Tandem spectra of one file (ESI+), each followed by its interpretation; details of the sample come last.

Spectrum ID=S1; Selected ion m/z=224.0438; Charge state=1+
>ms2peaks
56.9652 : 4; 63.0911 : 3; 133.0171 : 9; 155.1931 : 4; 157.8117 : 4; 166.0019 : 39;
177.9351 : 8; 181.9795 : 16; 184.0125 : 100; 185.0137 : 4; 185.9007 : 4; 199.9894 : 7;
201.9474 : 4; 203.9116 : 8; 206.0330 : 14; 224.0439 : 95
Reads as metal adduct ion. It comes off at 18 s.

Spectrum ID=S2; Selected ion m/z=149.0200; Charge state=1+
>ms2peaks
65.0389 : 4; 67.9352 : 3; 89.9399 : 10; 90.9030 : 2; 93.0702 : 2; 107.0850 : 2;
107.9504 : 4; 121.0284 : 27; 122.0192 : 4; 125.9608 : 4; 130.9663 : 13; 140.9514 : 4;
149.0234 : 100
Low-mass fragments fit 65.0389 C5H5+. Formula: undetermined. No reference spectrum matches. It comes off at 271 s.

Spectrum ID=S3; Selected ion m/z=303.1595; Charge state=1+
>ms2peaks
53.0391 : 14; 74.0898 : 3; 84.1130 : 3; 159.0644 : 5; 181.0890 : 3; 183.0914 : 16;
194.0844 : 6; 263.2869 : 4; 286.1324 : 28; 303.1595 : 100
Ion formula probably C18H23O4+. May be an in-source fragment. It comes off at 281 s.

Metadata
Species: Mus musculus
Instrument: Q Exactive
Study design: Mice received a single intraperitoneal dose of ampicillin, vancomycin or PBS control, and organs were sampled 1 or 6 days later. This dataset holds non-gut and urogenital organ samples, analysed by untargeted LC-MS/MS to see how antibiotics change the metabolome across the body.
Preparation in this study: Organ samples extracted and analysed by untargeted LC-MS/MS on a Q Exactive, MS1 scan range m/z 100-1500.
Run details: sex: female; material: heart
Dataset: ABX 3D Mouse Plates 22-28
